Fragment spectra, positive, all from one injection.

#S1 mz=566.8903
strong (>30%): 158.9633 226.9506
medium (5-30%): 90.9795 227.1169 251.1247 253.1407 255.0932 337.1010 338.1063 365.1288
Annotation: Likely inorganic or metal-containing ion. RT = 13.3 min

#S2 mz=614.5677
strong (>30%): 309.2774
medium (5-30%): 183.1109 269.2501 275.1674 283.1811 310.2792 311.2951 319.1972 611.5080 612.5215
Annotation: Ion formula probably C37H76NO5+. A better scan would help confirm this. RT = 11.6 min.
Peaks: 311.2951 C20H39O2+; 309.2774 C20H37O2+

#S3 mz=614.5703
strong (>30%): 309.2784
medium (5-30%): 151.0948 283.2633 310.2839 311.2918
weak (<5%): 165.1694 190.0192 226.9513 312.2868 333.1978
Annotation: C37H76NO5+; most likely C37H72O5 as [M+NH4]+. No structure assigned. RT = 12.5 min.
Peaks: 309.2784 C20H37O2+; 283.2633 C18H35O2+

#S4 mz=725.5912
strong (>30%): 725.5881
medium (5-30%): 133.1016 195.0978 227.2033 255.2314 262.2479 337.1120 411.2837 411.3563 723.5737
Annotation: Small ions: 133.1016 C10H13+. RT = 11.6 min

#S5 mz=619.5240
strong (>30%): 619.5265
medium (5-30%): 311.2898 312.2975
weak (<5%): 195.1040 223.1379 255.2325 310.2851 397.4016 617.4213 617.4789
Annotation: Ion formula probably C39H71O5+. A better scan would help confirm this. RT = 12.8 min

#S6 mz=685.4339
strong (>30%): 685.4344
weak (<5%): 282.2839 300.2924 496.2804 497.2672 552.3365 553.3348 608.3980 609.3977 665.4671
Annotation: Composition C42H63NaO4P+; not identified further. Another ion of the same compound would help confirm this. RT = 12.6 min

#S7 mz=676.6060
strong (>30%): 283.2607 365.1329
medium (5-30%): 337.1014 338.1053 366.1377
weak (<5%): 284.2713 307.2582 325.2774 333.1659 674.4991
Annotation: Ion formula probably C39H82NO7+. RT = 12.0 min

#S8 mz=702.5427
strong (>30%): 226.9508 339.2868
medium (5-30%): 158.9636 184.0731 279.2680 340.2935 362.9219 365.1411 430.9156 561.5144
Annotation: C39H77NO7P+; most likely C39H76NO7P as [M+H]+. No structure assigned. Much of the strong signal is not assigned to this ion. RT = 13.2 min

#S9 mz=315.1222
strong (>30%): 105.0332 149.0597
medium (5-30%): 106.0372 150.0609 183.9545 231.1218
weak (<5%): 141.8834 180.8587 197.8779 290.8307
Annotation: Tentatively Diethylene glycol dibenzoate, O=C(OCCOCCOC(=O)c1ccccc1)c1ccccc1 (C18H18O5, [M+H]+). Class: Benzene and substituted derivatives. A better scan would help confirm this. RT = 13.3 min.
Structure candidates for C18H18O5 [M+H]+, most likely first: Diethylene glycol dibenzoate, O=C(OCCOCCOC(=O)c1ccccc1)c1ccccc1 (0.68); other (0.32)
Peaks: 149.0597 C9H9O2+; 105.0332 C7H5O+

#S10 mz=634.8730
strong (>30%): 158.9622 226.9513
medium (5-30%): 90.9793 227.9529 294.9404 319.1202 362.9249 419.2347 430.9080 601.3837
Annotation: Likely inorganic or metal-containing ion. RT = 13.3 min

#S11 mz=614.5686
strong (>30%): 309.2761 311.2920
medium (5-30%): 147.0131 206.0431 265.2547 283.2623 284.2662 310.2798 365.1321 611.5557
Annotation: Ion formula probably C37H76NO5+. RT = 13.1 min

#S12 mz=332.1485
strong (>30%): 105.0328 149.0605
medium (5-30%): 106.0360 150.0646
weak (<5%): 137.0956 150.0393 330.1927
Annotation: Tentatively Diethylene glycol dibenzoate, O=C(OCCOCCOC(=O)c1ccccc1)c1ccccc1 (C18H18O5, [M+NH4]+). Another ion of the same compound would help confirm this. RT = 13.0 min.
Peaks: 150.0393 C4H8NO5+; 137.0956 C9H13O+; 105.0328 C7H5O+

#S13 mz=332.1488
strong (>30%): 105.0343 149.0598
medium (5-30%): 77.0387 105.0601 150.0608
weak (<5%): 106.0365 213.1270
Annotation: Ion formula probably C18H22NO5+. Another ion of the same compound would help confirm this. RT = 13.0 min.
Peaks: 149.0598 C9H9O2+; 77.0387 C6H5+

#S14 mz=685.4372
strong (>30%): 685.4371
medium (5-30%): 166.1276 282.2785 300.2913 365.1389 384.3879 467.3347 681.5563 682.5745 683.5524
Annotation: Ion formula probably C42H63NaO4P+. Another ion of the same compound would help confirm this. RT = 12.5 min

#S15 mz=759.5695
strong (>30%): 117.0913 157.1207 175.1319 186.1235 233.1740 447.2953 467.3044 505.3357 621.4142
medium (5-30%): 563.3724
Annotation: Small ions: 117.0913 C6H13O2+. RT = 12.8 min

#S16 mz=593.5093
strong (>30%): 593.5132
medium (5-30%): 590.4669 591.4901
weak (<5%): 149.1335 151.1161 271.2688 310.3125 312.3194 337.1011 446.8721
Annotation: Ion formula probably C35H70NaO5+. Another ion of the same compound would help confirm this. RT = 11.7 min

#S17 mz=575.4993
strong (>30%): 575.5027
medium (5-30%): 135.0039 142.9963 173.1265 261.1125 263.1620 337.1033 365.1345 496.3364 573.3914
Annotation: Ion formula probably C35H68NaO4+. Another ion of the same compound would help confirm this. RT = 13.0 min

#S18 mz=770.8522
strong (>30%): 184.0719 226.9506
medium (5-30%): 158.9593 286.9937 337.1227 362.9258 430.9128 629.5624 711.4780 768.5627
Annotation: Probably not a sample metabolite as such: salt cluster ion, C11H7O18F6Na10+. A better scan would help confirm this. RT = 13.3 min

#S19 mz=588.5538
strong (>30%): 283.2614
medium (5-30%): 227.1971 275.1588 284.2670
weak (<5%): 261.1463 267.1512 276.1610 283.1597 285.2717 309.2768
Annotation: [M+NH4]+ of C35H70O5; a weak lead is 2-[2-(2-tridecoxyethoxy)ethoxy]ethyl hexadecanoate, CCCCCCCCCCCCCCCC(=O)OCCOCCOCCOCCCCCCCCCCCCC or something close to it. RT = 11.8 min.
Structure candidates for C35H70O5 [M+NH4]+, most likely first: 2-[2-(2-tridecoxyethoxy)ethoxy]ethyl hexadecanoate, CCCCCCCCCCCCCCCC(=O)OCCOCCOCCOCCCCCCCCCCCCC (0.50); other (0.50)
Peaks: 283.2614 C18H35O2+

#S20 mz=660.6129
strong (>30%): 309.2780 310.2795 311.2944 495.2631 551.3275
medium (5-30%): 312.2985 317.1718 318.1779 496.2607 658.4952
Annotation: Unassigned. RT = 12.6 min

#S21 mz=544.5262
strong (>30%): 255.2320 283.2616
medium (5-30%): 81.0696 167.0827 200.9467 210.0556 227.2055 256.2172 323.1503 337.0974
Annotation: C33H70NO4+; most likely C33H66O4 as [M+NH4]+. No structure assigned. A better scan would help confirm this. RT = 12.9 min.
Peaks: 283.2616 C18H35O2+; 255.2320 C16H31O2+; 81.0696 C6H9+

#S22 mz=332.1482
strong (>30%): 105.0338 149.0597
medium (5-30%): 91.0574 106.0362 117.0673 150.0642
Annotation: Likely Diethylene glycol dibenzoate, O=C(OCCOCCOC(=O)c1ccccc1)c1ccccc1 or a close isomer (C18H18O5, [M+NH4]+). Class: Benzene and substituted derivatives. RT = 12.4 min.
Structure candidates for C18H18O5 [M+NH4]+, most likely first: Diethylene glycol dibenzoate, O=C(OCCOCCOC(=O)c1ccccc1)c1ccccc1 (0.48); other (0.52)
Peaks: 149.0597 C9H9O2+; 105.0338 C7H5O+

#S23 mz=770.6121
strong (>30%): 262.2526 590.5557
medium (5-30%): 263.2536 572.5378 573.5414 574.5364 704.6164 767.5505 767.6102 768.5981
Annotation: C44H84NO9+; most likely C44H83NO9 as [M+H]+. No structure assigned. RT = 11.9 min

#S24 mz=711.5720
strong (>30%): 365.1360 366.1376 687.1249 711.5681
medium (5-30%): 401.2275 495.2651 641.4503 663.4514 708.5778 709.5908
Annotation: No confident match or formula. RT = 12.9 min

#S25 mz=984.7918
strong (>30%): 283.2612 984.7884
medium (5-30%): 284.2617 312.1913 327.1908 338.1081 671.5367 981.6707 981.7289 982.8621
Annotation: No confident match or formula. RT = 13.1 min

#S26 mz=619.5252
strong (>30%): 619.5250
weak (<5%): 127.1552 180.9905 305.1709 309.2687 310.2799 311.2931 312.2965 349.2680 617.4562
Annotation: Ion formula probably C39H71O5+. A better scan would help confirm this. RT = 12.2 min

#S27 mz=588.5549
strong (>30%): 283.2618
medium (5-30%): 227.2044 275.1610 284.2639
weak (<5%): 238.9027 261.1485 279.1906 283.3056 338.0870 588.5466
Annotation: [M+NH4]+ of C35H70O5; a weak lead is 2-[2-(2-tridecoxyethoxy)ethoxy]ethyl hexadecanoate, CCCCCCCCCCCCCCCC(=O)OCCOCCOCCOCCCCCCCCCCCCC or something close to it. RT = 11.8 min.
Structure candidates for C35H70O5 [M+NH4]+, most likely first: 2-[2-(2-tridecoxyethoxy)ethoxy]ethyl hexadecanoate, CCCCCCCCCCCCCCCC(=O)OCCOCCOCCOCCCCCCCCCCCCC (0.51); other (0.49)
Peaks: 283.2618 C18H35O2+

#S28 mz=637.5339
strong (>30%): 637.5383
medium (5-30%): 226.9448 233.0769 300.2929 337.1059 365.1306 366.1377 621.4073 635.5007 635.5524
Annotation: Ion formula probably C37H74NaO6+. Another ion of the same compound would help confirm this. RT = 12.6 min

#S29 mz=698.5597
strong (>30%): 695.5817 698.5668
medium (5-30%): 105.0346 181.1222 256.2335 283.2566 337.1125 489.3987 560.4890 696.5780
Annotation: Not annotated. RT = 12.5 min

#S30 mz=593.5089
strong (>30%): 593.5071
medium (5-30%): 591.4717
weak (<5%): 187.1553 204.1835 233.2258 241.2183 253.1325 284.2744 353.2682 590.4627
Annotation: Ion formula probably C35H70NaO5+. Another ion of the same compound would help confirm this. RT = 11.7 min

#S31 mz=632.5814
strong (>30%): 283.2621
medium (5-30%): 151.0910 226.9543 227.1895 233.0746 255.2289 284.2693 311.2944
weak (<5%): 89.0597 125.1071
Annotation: [M+NH4]+ of C37H74O6; a weak lead is CCCCCCCCCCCCCCCC(=O)OCCOCCOCCOCCOCCCCCCCCCCCCC or something close to it. A better scan would help confirm this. RT = 12.4 min.
Structure candidates for C37H74O6 [M+NH4]+, most likely first: CCCCCCCCCCCCCCCC(=O)OCCOCCOCCOCCOCCCCCCCCCCCCC (0.32); other (0.68)
Peaks: 311.2944 C20H39O2+; 283.2621 C18H35O2+

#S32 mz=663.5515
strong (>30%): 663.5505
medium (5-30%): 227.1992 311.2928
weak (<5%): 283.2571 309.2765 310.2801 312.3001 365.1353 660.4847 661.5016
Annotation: Ion formula probably C41H75O6+. A better scan would help confirm this. RT = 11.7 min.
Peaks: 663.5505 C41H75O6+ precursor; 311.2928 C20H39O2+; 309.2765 C20H37O2+; 227.1992 C14H27O2+

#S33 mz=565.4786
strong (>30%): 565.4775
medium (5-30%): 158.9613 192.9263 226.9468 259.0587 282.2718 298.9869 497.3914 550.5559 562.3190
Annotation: Ion formula probably C33H66NaO5+. Another ion of the same compound would help confirm this. RT = 12.7 min

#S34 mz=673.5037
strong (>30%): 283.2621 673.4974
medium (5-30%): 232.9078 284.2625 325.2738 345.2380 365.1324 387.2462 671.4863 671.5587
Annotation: Not annotated. RT = 12.1 min

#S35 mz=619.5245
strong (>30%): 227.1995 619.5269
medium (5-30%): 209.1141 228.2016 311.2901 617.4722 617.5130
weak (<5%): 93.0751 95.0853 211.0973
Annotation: Ion formula probably C37H72NaO5+. Another ion of the same compound would help confirm this. RT = 11.8 min.
Peaks: 619.5269 C37H72NaO5+ precursor; 227.1995 C14H27O2+; 209.1141 C10H18NaO3+; 95.0853 C7H11+

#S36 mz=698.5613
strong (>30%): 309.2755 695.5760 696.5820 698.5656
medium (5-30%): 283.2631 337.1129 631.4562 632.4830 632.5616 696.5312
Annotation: Unknown. RT = 12.4 min

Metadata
Source: Homo sapiens
Instrument: maXis
Study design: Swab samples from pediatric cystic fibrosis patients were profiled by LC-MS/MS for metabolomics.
Clinical group: pediatric cystic fibrosis
Method: maXis LC-MS/MS
Project: Pediatric CF samples
